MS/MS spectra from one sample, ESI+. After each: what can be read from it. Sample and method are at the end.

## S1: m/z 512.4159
57.0705 <33>(C4H9+) 59.0498 <3> 69.0709 <3> 71.0862 <23>(C5H11+) 73.0653 <7>(C4H9O+) 74.0969 <11> 85.1018 <16>(C6H13+) 87.0446 <3>
89.0603 <100>(C4H9O2+) 99.1172 <4> 110.8955 <3> 117.0911 <4> 133.0860 <31>(C6H13O3+) 139.8183 <3> 149.9819 <3> 177.1122 <10>(C8H17O4+)
219.1180 <9> 337.2811 <3>
-> [M+NH4]+ of C26H54O8; a weak lead is Dodecylheptaglycol, CCCCCCCCCCCCOCCOCCOCCOCCOCCOCCOCCO or something close to it. Class: Organooxygen compounds. Elutes at 728 s.
Possible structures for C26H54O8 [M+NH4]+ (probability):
  Dodecylheptaglycol, CCCCCCCCCCCCOCCOCCOCCOCCOCCOCCOCCO: 0.52
  none of these: 0.48

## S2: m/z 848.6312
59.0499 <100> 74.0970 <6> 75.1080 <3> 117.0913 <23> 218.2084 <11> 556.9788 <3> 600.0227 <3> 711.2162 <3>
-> Small ions: 117.0913 C6H13O2+, 74.0970 C4H12N+. Formula: undetermined. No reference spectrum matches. Elutes at 689 s.

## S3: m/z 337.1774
59.9717 <5> 69.0702 <7>(C5H9+) 81.0701 <9>(C6H9+) 95.0858 <10>(C7H11+) 107.0858 <6>(C8H11+) 109.1011 <14>(C8H13+) 121.1013 <6>(C9H13+) 123.0797 <5>
149.1328 <6>(C11H17+) 193.9549 <5> 224.2798 <5> 277.2881 <5> 319.2255 <6> 337.1762 <100>(C20H26NaO3+ (precursor))
-> [M+Na]+ of C20H26O3; a weak lead is CC(C)c1ccc2c(c1)C(=O)CC1C(C)(C(=O)O)CCCC21C or something close to it. Class: Prenol lipids. This ion alone may not settle the call. Elutes at 691 s.

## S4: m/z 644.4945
57.0705 <28>(C4H9+) 71.0862 <23>(C5H11+) 73.0656 <5>(C4H9O+) 74.0808 <5> 74.0969 <6> 85.1018 <25>(C6H13+) 87.0446 <8>(C4H7O2+) 89.0602 <100>(C4H9O2+)
105.8504 <5> 117.0918 <5>(C6H13O2+) 133.0860 <39>(C6H13O3+) 177.1122 <8>(C8H17O4+) 222.8378 <9> 327.9372 <5> 354.9872 <5> 511.0170 <6>
-> [M+NH4]+ of C32H66O11; a weak lead is CCCCCCCCCCCCOCCOCCOCCOCCOCCOCCOCCOCCOCCOCCO or something close to it. Class: Organooxygen compounds. Elutes at 723 s.
Possible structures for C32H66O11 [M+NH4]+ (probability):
  CCCCCCCCCCCCOCCOCCOCCOCCOCCOCCOCCOCCOCCOCCO: 0.52
  none of these: 0.48

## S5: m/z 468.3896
57.0705 <34>(C4H9+) 71.0862 <21>(C5H11+) 73.0652 <7>(C4H9O+) 74.0968 <15> 85.1014 <17>(C6H13+) 89.0603 <100> 117.0911 <5>(C6H13O2+) 133.0865 <32>
167.9283 <5> 177.1120 <8> 224.2749 <6> 281.2340 <4> 286.3477 <5>
-> [M+NH4]+ of C24H50O7; a weak lead is Hexaethylene glycol monododecyl ether, CCCCCCCCCCCCOCCOCCOCCOCCOCCOCCO or something close to it. Class: Organooxygen compounds. Elutes at 730 s.
Possible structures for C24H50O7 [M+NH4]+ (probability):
  Hexaethylene glycol monododecyl ether, CCCCCCCCCCCCOCCOCCOCCOCCOCCOCCO: 0.54
  none of these: 0.46

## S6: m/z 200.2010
50.0491 <1> 50.0513 <1> 55.0549 <1>(C4H7+) 57.0342 <1>(C3H5O+) 57.0706 <10>(C4H9+) 69.0704 <2>(C5H9+) 71.0860 <3>(C5H11+) 74.0607 <5>(C3H8NO+)
74.0973 <3>(C4H12N+) 75.1004 <1> 83.0860 <2>(C6H11+) 85.1013 <1>(C6H13+) 88.0762 <20>(C4H10NO+) 100.0759 <2>(C5H10NO+) 102.0917 <11>(C5H12NO+ loss of C7H14) 116.1072 <3>(C6H14NO+ loss of C6H12)
130.1225 <1>(C7H16NO+ loss of C5H10) 200.2010 <100>(C12H26NO+ (precursor))
-> [M+H]+ of C12H25NO; probably Dodecanamide, CCCCCCCCCCCC(N)=O or a near isomer. Class: Fatty Acyls. Elutes at 680 s.
Possible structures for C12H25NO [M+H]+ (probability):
  Dodecanamide, CCCCCCCCCCCC(N)=O: 0.76
  none of these: 0.24

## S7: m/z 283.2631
55.0549 <32>(C4H7+) 57.0706 <76>(C4H9+) 67.0548 <19>(C5H7+) 69.0705 <65>(C5H9+) 71.0862 <49>(C5H11+) 81.0704 <44>(C6H9+) 83.0861 <52>(C6H11+) 85.1015 <23>(C6H13+)
93.0699 <20>(C7H9+) 95.0859 <51>(C7H11+) 97.0653 <16>(C6H9O+) 97.1015 <45>(C7H13+) 107.0858 <19>(C8H11+) 109.1012 <26>(C8H13+) 121.1011 <25>(C9H13+) 135.1167 <29>(C10H15+)
163.1478 <16> 268.9777 <100>
-> Composition C18H35O2+; not identified further. Class: Fatty Acyls. Elutes at 718 s.

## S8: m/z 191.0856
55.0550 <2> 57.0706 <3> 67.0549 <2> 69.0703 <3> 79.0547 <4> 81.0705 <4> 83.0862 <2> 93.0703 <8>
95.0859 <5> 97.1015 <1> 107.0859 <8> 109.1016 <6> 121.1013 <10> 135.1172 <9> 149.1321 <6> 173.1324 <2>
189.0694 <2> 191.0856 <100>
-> Tentative composition C15H11+. May be an in-source fragment. Elutes at 700 s.

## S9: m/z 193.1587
67.0548 <13>(C5H7+) 69.0703 <14>(C5H9+) 81.0704 <28>(C6H9+) 83.0858 <19>(C6H11+) 93.0701 <15>(C7H9+) 95.0860 <60>(C7H11+ loss of C6H10O) 107.0861 <25>(C8H11+ loss of C5H10O) 109.1016 <50>(C8H13+ loss of C5H8O)
115.0544 <43> 119.0854 <18>(C9H11+ loss of C4H10O) 123.1170 <13>(C9H15+ loss of C4H6O) 133.1009 <17>(C10H13+ loss of C3H8O) 135.1167 <32>(C10H15+ loss of C3H6O) 137.0963 <78>(C9H13O+ loss of C4H8) 147.1169 <12>(C11H15+ loss of C2H6O) 175.1478 <23>(C13H19+ loss of H2O)
178.0778 <15> 193.1587 <100>(C13H21O+ (precursor))
-> Likely formula C13H20O ([M+H]+, ion C13H21O+). Elutes at 691 s.
Possible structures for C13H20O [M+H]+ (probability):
  beta-ionone, CC(=O)C=CC1=C(C)CCCC1(C)C: 0.29
  2-methyl-3-(2,6,6-trimethylcyclohex-2-en-1-yl)prop-2-enal, CC(C=O)=CC1C(C)=CCCC1(C)C: 0.04
  3a,6-dimethyl-6a-propan-2-yl-3,4-dihydro-1H-pentalen-2-one, CC1=CCC2(C)CC(=O)CC12C(C)C: 0.04
  CC(C)=C1CCC2(C)CC(=O)CC12C: 0.03
  none of these: 0.60

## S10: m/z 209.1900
55.0549 <43>(C4H7+) 57.0706 <28>(C4H9+) 67.0550 <32>(C5H7+) 69.0706 <100>(C5H9+) 81.0704 <42>(C6H9+) 83.0860 <57>(C6H11+) 93.0704 <24>(C7H9+) 95.0860 <60>(C7H11+)
97.1020 <32>(C7H13+) 107.0861 <37>(C8H11+) 109.1018 <42>(C8H13+) 121.1014 <24>(C9H13+ loss of C5H12O) 135.1165 <46>(C10H15+ loss of C4H10O) 149.1322 <22>(C11H17+ loss of C3H8O) 185.9282 <19> 191.1792 <60>(C14H23+ loss of H2O)
203.9380 <51> 209.1887 <55>(C14H25O+ (precursor))
-> Likely formula C14H26O2 ([M+H-H2O]+, ion C14H25O+). Elutes at 701 s.

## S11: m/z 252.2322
55.0550 <37>(C4H7+) 67.0549 <41>(C5H7+) 69.0705 <76>(C5H9+) 81.0704 <100>(C6H9+) 83.0861 <58>(C6H11+) 95.0859 <82>(C7H11+) 97.1015 <50>(C7H13+) 100.0762 <24>(C5H10NO+)
109.1015 <62>(C8H13+) 121.1013 <27>(C9H13+) 123.1168 <34>(C9H15+) 133.1014 <27>(C10H13+) 135.1167 <31>(C10H15+) 137.1324 <34>(C10H17+) 151.1479 <25>(C11H19+) 217.1955 <66>(C16H25+ loss of H2O + NH3)
235.2058 <65>(C16H27O+ loss of NH3) 252.2313 <47>(C16H30NO+ (precursor))
-> A weak lead: FA 16:2 amide, C16H29NO, [M+H]+. Elutes at 711 s.

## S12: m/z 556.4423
57.0706 <30>(C4H9+) 71.0861 <27>(C5H11+) 73.0655 <4>(C4H9O+) 74.0972 <19> 85.1019 <18>(C6H13+) 87.0448 <5>(C4H7O2+) 89.0602 <100>(C4H9O2+) 111.1168 <4>
117.0910 <5>(C6H13O2+) 133.0861 <34>(C6H13O3+) 169.1927 <3> 177.1122 <12>(C8H17O4+) 204.0658 <4> 223.9783 <4> 224.2533 <5> 228.9394 <3>
272.9625 <3> 342.7429 <4>
-> [M+NH4]+ of C28H58O9; probably Octaethylene glycol monododecyl ether, CCCCCCCCCCCCOCCOCCOCCOCCOCCOCCOCCOCCO or a near isomer. Class: Organooxygen compounds. Elutes at 724 s.
Possible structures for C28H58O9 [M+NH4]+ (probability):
  Octaethylene glycol monododecyl ether, CCCCCCCCCCCCOCCOCCOCCOCCOCCOCCOCCOCCO: 0.73
  none of these: 0.27

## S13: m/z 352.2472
57.0705 <5>(C4H9+) 69.0708 <4> 74.0970 <42>(C4H12N+) 81.0191 <100>(CH5O4+) 94.0268 <29>(C3H5NNaO+) 106.1362 <4> 108.0422 <11>(C4H7NNaO+) 109.1013 <5>(C8H13+)
136.0735 <6>(C6H11NNaO+) 150.0888 <15>(C7H13NNaO+) 165.1122 <4>(C7H17O4+) 194.1150 <37>(C9H17NNaO2+) 210.1098 <7>(C9H17NNaO3+) 303.3341 <5>
-> Likely formula C18H35NO4 ([M+Na]+, ion C18H35NNaO4+). Elutes at 720 s.
Possible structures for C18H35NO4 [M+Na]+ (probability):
  CCCCCCCCC1OOC(CCCCCCCC(N)=O)O1 (in silico): 0.19
  none of these: 0.81

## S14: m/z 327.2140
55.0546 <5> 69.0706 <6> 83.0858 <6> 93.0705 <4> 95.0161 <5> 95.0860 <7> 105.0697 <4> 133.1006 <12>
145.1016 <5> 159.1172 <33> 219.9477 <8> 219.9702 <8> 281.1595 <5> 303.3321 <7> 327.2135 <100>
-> Small ions: 159.1172 C12H15+, 145.1016 C11H13+, 105.0697 C8H9+, 95.0860 C7H11+, 93.0705 C7H9+, 83.0858 C6H11+, 55.0546 C4H7+. Formula: undetermined. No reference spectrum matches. Elutes at 673 s.

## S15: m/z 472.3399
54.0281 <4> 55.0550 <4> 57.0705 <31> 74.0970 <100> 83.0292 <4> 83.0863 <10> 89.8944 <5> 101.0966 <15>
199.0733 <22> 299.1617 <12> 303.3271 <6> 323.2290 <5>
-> Small ions: 101.0966 C6H13O+, 74.0970 C4H12N+. Formula: undetermined. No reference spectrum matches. Elutes at 705 s.

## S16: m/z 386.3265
57.0705 <9>(C4H9+) 74.0971 <100>(C4H12N+) 82.0863 <4> 173.9700 <5> 216.9449 <35> 303.3306 <11>
-> Composition C22H44NO4+; not identified further. A better scan would help confirm this. Elutes at 690 s.

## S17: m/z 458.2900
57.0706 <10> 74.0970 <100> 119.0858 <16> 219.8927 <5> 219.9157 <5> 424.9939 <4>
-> Formula candidates: C27H40NO5+ (score 0.60, explains 59%). Assuming C27H40NO5+: peaks explained: 119.0858 C9H11+, 74.0970 C4H12N+, 57.0706 C4H9+. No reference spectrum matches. Elutes at 681 s.

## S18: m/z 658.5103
55.9306 <5> 57.0706 <65>(C4H9+) 59.0498 <22>(C3H7O+) 71.0861 <68>(C5H11+) 72.8842 <6> 73.0653 <28>(C4H9O+) 74.0970 <14> 85.1017 <67>(C6H13+)
87.0443 <9>(C4H7O2+) 89.0601 <100>(C4H9O2+) 97.9632 <6> 117.0910 <17>(C6H13O2+) 133.0858 <14>(C6H13O3+) 141.1636 <10>(C10H21+) 177.1118 <8>(C8H17O4+) 274.1421 <6>
458.5131 <6>
-> [M+NH4]+ of C33H68O11; a weak lead is C13-Alcohol-10-ethoxylate, CCCCCCCCCCCCCOCCOCCOCCOCCOCCOCCOCCOCCOCCOCCO or something close to it. Class: Organooxygen compounds. Elutes at 721 s.
Possible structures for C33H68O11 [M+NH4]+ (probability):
  C13-Alcohol-10-ethoxylate, CCCCCCCCCCCCCOCCOCCOCCOCCOCCOCCOCCOCCOCCOCCO: 0.38
  CC(C)CCCCCCCCCCOCCOCCOCCOCCOCCOCCOCCOCCOCCOCCO: 0.04
  none of these: 0.58

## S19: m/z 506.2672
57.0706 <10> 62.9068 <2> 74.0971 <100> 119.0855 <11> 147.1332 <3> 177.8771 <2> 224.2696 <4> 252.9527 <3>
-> Small ions: 119.0855 C9H11+, 74.0971 C4H12N+. Formula candidates: C27H41NO6P+ (score 0.36, explains 54%). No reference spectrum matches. Elutes at 706 s.

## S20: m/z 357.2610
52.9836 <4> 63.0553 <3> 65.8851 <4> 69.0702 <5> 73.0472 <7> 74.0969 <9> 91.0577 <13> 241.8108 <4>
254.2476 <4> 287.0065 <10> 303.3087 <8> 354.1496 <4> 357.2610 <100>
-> Small ions: 74.0969 C4H12N+, 69.0702 C5H9+. Formula: undetermined. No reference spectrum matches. Elutes at 687 s.

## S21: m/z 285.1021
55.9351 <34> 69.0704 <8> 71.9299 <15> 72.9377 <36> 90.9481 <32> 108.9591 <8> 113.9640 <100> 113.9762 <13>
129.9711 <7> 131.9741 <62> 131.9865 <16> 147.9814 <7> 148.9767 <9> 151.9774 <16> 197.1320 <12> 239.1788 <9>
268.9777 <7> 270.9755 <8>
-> Likely inorganic or metal-containing ion. Elutes at 681 s.

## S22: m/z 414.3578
57.0707 <13>(C4H9+) 74.0970 <100>(C4H12N+) 145.0524 <6> 218.9984 <15> 240.2811 <5> 303.3239 <9>
-> Tentative composition C24H48NO4+. Elutes at 691 s.

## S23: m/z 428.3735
57.0704 <9>(C4H9+) 73.0472 <5> 74.0971 <100>(C4H12N+) 91.0578 <11> 167.0554 <5> 246.7321 <4> 324.9244 <4>
-> Tentative composition C25H50NO4+. Elutes at 703 s.

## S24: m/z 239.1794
57.0707 <22>(C4H9+) 67.0547 <20>(C5H7+) 69.0704 <15>(C5H9+) 81.0703 <34>(C6H9+) 95.0857 <19>(C7H11+) 109.1013 <12>(C8H13+) 129.0698 <15>(C10H9+) 141.0696 <18>(C11H9+ loss of C7H14)
155.0860 <13>(C12H11+ loss of C6H12) 157.1013 <18>(C12H13+ loss of C6H10) 159.1170 <13>(C12H15+ loss of C6H8) 169.1012 <41>(C13H13+ loss of C5H10) 171.1167 <25>(C13H15+ loss of C5H8) 183.1170 <49>(C14H15+ loss of C4H8) 193.1223 <50> 197.1324 <38>(C15H17+ loss of C3H6)
221.1168 <38> 239.1793 <100>(C18H23+ (precursor))
-> Composition C18H23+; not identified further. Elutes at 674 s.

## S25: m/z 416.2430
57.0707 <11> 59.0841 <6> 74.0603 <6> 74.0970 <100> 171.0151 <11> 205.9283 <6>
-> Small ions: 74.0970 C4H12N+, 74.0603 C3H8NO+. Formula: undetermined. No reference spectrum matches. Elutes at 711 s.

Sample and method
Organism or sample type: Tolypothrix tenuis SAG 94.79
Acquired on: Q Exactive HF
This injection: material: culture supernatant; extract: solid phase extraction; setting: shaking flask culture
Data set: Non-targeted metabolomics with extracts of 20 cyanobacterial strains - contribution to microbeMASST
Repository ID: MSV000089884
